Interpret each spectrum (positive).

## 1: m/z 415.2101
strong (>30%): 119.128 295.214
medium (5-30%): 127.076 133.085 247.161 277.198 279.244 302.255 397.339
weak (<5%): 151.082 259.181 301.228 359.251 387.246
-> Tentative composition C24H31O6+. This scan alone may not settle the call. Some main peaks are unassigned, so the spectrum may be mixed. It comes off at 11.5 min.

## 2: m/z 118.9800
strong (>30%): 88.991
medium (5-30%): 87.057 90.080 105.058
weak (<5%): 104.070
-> Likely inorganic or metal-containing ion. This scan alone may not settle the call. (p = 0.78). It comes off at 11.5 min.

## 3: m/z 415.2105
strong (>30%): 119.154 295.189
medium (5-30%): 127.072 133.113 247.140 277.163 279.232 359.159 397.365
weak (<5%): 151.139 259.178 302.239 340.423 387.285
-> Tentative composition C24H31O6+. This scan alone may not settle the call. Some main peaks are unassigned, so the spectrum may be mixed. It comes off at 11.5 min.

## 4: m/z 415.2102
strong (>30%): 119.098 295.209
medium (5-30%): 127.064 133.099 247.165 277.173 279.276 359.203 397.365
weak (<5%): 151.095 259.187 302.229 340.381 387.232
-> Tentative composition C24H31O6+. This scan alone may not settle the call. Some main peaks are unassigned, so the spectrum may be mixed. It comes off at 11.5 min.

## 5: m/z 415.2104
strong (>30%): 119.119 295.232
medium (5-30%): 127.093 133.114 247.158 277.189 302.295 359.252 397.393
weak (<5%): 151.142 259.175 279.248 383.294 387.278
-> Tentative composition C24H31O6+. This scan alone may not settle the call. Some main peaks are unassigned, so the spectrum may be mixed. It comes off at 11.5 min.

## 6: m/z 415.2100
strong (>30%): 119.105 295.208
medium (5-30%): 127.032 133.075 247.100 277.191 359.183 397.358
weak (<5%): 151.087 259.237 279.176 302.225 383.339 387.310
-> Tentative composition C24H31O6+. This scan alone may not settle the call. (p = 0.79). It comes off at 11.5 min.
Peaks: m/z 119.105 C6H15O2+ | m/z 279.176 C20H23O+ (loss of C4H8O5) | m/z 295.208 C21H27O+ (loss of C3H4O5) | m/z 359.183 C21H27O5+ (loss of C3H4O)

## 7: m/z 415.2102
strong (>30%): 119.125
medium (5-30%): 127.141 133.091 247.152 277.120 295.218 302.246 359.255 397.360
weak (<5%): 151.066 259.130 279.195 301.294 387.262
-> Tentative composition C24H31O6+. This scan alone may not settle the call. Some main peaks are unassigned, so the spectrum may be mixed. It comes off at 11.6 min.

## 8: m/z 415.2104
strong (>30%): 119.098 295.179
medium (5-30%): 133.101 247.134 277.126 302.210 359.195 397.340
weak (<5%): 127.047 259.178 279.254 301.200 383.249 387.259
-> Tentative composition C24H31O6+. This scan alone may not settle the call. Some main peaks are unassigned, so the spectrum may be mixed. It comes off at 11.6 min.

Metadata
Sample origin: Homo sapiens
Mass spectrometer: LTQ Orbitrap Velos (Thermo Scientific)
Study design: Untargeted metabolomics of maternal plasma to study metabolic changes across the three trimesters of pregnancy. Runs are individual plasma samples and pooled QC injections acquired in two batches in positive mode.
Material: maternal plasma
Study: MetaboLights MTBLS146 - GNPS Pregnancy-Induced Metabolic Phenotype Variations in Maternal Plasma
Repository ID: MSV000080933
